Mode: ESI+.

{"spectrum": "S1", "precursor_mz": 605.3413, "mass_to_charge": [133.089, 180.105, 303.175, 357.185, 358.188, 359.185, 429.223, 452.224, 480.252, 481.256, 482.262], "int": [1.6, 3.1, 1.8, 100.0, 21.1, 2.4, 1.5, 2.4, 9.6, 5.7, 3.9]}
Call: Ion C34H45N4O6+, likely [M+H]+ of C34H44N4O6; structure open. Likely class: Tetrapyrroles and derivatives. Eluted at 4.5 min.
Peak assignments: m/z 357.185 C25H25O2+; m/z 481.256 C29H37O6+

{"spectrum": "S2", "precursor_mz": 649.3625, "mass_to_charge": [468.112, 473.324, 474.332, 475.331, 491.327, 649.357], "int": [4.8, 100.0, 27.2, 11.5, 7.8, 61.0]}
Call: Tentative composition C33H54NaO11+. This scan alone may not settle the call. Eluted at 5.2 min.
Peak assignments: m/z 473.324 C27H46NaO5+; m/z 649.357 C33H54NaO11+ (precursor)

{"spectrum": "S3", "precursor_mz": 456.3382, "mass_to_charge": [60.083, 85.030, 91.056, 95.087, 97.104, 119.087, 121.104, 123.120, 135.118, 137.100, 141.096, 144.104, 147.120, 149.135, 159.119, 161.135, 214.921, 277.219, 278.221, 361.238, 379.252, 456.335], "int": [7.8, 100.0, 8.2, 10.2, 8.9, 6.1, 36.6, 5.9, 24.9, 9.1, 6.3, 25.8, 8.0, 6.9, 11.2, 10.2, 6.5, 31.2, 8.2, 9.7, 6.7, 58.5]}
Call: Tentative composition C25H46NO6+. Eluted at 5.4 min.
Peak assignments: m/z 85.030 C4H5O2+; m/z 95.087 C7H11+; m/z 119.087 C9H11+; m/z 135.118 C10H15+; m/z 277.219 C18H29O2+; m/z 361.238 C22H33O4+ (C3H13NO2 lost); m/z 456.335 C25H46NO6+ (precursor)

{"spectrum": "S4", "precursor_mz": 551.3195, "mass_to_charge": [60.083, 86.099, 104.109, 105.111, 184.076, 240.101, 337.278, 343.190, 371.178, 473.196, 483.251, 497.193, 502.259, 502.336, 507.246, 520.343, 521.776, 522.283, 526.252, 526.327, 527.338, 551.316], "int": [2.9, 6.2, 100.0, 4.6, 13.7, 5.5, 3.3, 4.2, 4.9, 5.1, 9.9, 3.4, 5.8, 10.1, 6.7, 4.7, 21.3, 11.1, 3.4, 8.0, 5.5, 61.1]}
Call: Tentative composition C30H48O7P+. Another ion of the same compound would help confirm this. Much of the strong signal is not assigned to this ion. Eluted at 6.3 min.

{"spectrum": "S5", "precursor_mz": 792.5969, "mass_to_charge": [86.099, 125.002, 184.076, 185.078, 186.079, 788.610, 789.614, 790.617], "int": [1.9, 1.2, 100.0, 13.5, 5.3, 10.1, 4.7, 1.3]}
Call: Ion C46H83NO7P+, likely [M+H]+ of C46H82NO7P; structure open. Likely class: Glycerophospholipids. Eluted at 8.5 min.

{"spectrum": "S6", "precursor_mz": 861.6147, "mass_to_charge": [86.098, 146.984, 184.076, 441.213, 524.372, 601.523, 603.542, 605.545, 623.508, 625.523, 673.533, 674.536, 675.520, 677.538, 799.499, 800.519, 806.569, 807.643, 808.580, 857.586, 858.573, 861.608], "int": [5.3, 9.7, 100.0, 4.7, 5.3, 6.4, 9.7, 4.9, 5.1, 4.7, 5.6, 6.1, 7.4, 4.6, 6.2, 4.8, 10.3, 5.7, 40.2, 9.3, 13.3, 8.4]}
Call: Tentative composition C49H86N2O8P+. Eluted at 8.8 min.
Peak assignments: m/z 86.098 C5H12N+; m/z 146.984 C4H4O4P+; m/z 806.569 C46H81NO8P+ (C3H5N lost); m/z 808.580 C46H83NO8P+ (C3H3N lost); m/z 861.608 C49H86N2O8P+ (precursor)

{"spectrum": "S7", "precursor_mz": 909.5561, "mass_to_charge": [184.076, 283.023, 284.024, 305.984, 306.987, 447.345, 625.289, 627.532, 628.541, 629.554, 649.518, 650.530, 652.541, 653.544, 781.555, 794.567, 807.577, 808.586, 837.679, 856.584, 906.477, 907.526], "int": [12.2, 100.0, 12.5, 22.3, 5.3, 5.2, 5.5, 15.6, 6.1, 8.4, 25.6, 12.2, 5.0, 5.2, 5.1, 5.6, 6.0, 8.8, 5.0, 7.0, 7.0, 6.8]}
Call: A weak lead: PI 38:4, C47H83O13P, [M+Na]+. This scan alone may not settle the call. Eluted at 8.9 min.

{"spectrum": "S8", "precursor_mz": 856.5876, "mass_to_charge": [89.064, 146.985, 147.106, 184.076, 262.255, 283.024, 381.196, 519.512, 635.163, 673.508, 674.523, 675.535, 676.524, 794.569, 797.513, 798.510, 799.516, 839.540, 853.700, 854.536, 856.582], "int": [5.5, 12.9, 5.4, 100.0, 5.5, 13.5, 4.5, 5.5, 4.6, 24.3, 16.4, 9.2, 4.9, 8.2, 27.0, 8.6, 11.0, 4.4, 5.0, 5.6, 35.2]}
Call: Tentative composition C50H83NO8P+. This scan alone may not settle the call. Eluted at 9.1 min.
Peak assignments: m/z 146.985 C4H4O4P+; m/z 262.255 C18H32N+; m/z 519.512 C35H67O2+; m/z 797.513 C47H74O8P+ (C3H9N lost); m/z 798.510 C46H73NO8P+ (C4H10 lost); m/z 856.582 C50H83NO8P+ (precursor)

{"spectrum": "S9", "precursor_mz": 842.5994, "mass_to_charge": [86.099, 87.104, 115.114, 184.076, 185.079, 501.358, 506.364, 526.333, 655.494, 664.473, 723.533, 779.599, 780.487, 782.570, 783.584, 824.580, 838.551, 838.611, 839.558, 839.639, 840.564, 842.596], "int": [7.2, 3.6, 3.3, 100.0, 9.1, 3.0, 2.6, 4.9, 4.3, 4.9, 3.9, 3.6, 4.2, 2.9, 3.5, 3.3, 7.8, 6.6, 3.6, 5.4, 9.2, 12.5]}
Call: Ion C46H85NO10P+, likely [M+H]+ of C46H84NO10P; structure open. Eluted at 9.5 min.
Peak assignments: m/z 655.494 C34H72O9P+; m/z 842.596 C46H85NO10P+ (precursor)

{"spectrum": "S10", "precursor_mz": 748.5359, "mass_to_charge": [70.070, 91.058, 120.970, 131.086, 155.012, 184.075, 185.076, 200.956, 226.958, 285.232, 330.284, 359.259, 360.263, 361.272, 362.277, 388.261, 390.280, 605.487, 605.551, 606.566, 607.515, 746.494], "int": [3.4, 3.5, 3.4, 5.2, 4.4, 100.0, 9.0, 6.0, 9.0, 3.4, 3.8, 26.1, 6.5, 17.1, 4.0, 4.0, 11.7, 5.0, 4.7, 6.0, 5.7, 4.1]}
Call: Tentative composition C43H75NO7P+. This scan alone may not settle the call. Eluted at 12.1 min.
Peak assignments: m/z 131.086 C10H11+; m/z 359.259 C23H35O3+; m/z 361.272 C23H37O3+; m/z 605.551 C39H73O4+; m/z 606.566 C42H72NO+

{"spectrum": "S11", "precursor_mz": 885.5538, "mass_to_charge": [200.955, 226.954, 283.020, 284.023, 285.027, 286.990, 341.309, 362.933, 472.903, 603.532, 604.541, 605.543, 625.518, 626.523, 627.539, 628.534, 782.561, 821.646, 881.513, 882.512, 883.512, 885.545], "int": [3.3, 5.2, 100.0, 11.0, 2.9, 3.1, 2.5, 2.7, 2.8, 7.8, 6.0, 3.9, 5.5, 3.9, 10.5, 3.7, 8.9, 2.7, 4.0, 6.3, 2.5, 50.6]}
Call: Ion C45H83NaO13P+, likely [M+Na]+ of C45H83O13P; structure open. Likely class: Glycerophospholipids. This scan alone may not settle the call. Eluted at 12.1 min.
Peak assignments: m/z 226.954 C2H5NaO9P+; m/z 885.545 C45H83NaO13P+ (precursor)

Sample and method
Organism: Homo sapiens
Instrument: maXis
Study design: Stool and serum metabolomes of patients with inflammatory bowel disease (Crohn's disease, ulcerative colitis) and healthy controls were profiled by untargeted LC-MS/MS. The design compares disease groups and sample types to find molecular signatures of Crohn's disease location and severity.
Material: blood serum
Clinical group: inflammatory bowel disease
Data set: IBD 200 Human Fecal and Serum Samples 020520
